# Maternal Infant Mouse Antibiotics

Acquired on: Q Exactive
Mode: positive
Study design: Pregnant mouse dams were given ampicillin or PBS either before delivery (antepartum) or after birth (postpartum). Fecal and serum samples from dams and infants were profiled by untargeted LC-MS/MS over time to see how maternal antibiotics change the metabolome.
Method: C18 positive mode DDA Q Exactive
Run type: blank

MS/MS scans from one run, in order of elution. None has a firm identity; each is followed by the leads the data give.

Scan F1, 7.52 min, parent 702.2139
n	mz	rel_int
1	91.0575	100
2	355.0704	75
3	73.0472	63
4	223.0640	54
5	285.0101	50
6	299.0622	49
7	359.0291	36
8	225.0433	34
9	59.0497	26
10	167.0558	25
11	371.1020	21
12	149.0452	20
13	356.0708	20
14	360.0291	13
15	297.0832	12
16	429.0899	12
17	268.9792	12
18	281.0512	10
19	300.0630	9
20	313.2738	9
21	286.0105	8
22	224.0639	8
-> Reads as siloxane background ion. Confidence 0.95.

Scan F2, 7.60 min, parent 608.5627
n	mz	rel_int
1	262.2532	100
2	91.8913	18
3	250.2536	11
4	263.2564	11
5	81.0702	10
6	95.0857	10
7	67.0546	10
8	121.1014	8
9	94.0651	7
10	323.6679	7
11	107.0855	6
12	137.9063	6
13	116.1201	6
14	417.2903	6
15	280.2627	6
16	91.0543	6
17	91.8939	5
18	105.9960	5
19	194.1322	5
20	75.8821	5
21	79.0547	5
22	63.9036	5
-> Tentatively the lipid Cer 38:2;O3 (C38H73NO4, [M+H]+). Confidence 0.84.
Assigned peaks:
67.0546 C5H7+
79.0547 C6H7+
81.0702 C6H9+
91.0543 C7H7+
94.0651 C6H8N+
95.0857 C7H11+
107.0855 C8H11+
121.1014 C9H13+
250.2536 C17H32N+
262.2532 C18H32N+

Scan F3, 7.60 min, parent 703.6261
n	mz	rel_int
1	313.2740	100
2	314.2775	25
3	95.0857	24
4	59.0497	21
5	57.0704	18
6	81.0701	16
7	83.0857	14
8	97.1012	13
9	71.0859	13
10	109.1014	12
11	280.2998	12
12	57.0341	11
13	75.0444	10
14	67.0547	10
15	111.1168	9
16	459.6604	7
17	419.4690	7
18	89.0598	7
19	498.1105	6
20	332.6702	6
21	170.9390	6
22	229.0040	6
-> By mass alone: 111.1168 C8H15+, 109.1014 C8H13+, 97.1012 C7H13+, 95.0857 C7H11+, 89.0598 C4H9O2+, 83.0857 C6H11+, 81.0701 C6H9+, 75.0444 C3H7O2+, 71.0859 C5H11+, 67.0547 C5H7+, 59.0497 C3H7O+, 57.0704 C4H9+, 57.0341 C3H5O+. Tentative formulas, best first: C45H83O5+ (score 0.26, explains 75%).

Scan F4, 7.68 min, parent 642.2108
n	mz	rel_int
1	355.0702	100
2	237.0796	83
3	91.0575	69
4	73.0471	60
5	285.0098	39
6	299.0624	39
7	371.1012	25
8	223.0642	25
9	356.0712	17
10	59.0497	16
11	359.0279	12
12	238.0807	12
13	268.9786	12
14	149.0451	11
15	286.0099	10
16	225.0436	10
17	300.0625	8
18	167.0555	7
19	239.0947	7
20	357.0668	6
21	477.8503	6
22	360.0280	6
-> Reads as siloxane background ion. Confidence 0.95.

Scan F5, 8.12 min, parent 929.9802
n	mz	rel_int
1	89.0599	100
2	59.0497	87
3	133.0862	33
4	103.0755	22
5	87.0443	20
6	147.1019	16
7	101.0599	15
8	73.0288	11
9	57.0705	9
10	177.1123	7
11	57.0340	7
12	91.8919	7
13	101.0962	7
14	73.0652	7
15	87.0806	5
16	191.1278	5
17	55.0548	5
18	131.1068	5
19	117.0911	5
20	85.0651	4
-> By mass alone: 147.1019 C7H15O3+, 133.0862 C6H13O3+, 103.0755 C5H11O2+, 101.0962 C6H13O+, 101.0599 C5H9O2+, 89.0599 C4H9O2+, 87.0806 C5H11O+, 87.0443 C4H7O2+, 73.0652 C4H9O+, 73.0288 C3H5O2+, 59.0497 C3H7O+, 57.0705 C4H9+, 57.0340 C3H5O+. Often a marker: 133.0862 (polyethylene glycol unit), 89.0599 (polyethylene glycol unit); isomers are possible.

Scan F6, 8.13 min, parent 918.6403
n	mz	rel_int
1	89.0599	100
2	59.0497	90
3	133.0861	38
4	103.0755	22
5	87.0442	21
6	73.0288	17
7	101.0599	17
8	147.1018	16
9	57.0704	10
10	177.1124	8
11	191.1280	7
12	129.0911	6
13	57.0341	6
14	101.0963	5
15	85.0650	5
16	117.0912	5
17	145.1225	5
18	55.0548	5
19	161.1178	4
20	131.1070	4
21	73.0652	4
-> By mass alone: 147.1018 C7H15O3+, 133.0861 C6H13O3+, 129.0911 C7H13O2+, 117.0912 C6H13O2+, 103.0755 C5H11O2+, 101.0963 C6H13O+, 101.0599 C5H9O2+, 89.0599 C4H9O2+, 87.0442 C4H7O2+, 85.0650 C5H9O+, 73.0288 C3H5O2+, 59.0497 C3H7O+, 57.0704 C4H9+, 57.0341 C3H5O+. Often a marker: 133.0861 (polyethylene glycol unit), 89.0599 (polyethylene glycol unit); isomers are possible.

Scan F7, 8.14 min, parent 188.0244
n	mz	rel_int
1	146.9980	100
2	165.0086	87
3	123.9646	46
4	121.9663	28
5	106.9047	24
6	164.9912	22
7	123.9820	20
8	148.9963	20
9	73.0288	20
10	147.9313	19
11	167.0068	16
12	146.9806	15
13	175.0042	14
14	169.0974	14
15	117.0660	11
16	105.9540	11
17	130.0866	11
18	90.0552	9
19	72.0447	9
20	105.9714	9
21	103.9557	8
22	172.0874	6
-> By mass alone: 90.0552 C3H8NO2+, 73.0288 C3H5O2+, 72.0447 C3H6NO+.

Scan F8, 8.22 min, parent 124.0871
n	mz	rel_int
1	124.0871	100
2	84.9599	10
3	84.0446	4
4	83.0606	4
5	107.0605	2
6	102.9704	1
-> Ion formula C6H10N3+; adduct and structure open. May be an in-source fragment.

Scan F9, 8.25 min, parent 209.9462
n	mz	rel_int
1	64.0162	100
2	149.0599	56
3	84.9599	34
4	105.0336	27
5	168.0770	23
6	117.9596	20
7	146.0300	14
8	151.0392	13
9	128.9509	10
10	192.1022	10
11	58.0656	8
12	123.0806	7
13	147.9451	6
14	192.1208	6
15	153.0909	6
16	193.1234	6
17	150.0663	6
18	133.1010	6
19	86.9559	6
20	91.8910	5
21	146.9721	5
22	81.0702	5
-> No annotation.

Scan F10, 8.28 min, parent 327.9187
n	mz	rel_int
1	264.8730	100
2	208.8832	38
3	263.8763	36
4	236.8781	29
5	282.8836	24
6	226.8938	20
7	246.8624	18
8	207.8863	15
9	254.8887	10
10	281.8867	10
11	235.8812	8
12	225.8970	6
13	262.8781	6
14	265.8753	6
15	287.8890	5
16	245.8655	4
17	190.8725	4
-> Reads as inorganic or metal-containing ion. Confidence 0.80.

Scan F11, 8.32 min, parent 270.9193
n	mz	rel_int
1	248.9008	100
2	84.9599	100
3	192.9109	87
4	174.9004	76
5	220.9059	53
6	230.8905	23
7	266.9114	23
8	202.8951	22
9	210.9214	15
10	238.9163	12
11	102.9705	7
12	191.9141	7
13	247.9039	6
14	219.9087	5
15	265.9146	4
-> Reads as inorganic or metal-containing ion. Confidence 0.80.

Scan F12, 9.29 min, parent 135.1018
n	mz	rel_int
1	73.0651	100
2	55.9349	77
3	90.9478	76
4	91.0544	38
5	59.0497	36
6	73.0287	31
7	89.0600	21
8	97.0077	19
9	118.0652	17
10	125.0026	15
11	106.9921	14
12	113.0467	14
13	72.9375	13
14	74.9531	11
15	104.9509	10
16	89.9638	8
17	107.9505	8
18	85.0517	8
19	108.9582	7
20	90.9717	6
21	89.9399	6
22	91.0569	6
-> C6H15O3+; most likely C6H14O3 as [M+H]+. No structure assigned. Much of the strong signal is not assigned to this ion.

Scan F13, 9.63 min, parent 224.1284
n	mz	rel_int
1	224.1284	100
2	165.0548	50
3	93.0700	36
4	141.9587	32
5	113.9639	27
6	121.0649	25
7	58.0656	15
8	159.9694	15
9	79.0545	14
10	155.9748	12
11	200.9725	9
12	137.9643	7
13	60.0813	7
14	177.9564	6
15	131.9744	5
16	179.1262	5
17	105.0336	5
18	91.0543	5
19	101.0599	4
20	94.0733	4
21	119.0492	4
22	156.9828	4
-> Ion formula probably C12H18NO3+. Confidence 0.85.
Assigned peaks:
58.0656 C3H8N+
60.0813 C3H10N+
79.0545 C6H7+
91.0543 C7H7+
93.0700 C7H9+
101.0599 C5H9O2+
105.0336 C7H5O+
119.0492 C8H7O+
121.0649 C8H9O+
165.0548 C9H9O3+ (C3H9N lost)
224.1284 C12H18NO3+ precursor

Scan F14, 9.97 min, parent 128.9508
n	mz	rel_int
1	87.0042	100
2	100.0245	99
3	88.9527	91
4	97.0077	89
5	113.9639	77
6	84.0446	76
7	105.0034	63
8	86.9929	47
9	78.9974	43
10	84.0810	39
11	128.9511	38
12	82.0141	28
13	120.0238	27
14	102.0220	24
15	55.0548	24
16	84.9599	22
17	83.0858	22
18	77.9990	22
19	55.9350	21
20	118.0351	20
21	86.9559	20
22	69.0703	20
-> Mass differences fit CO2 to 84.9599.
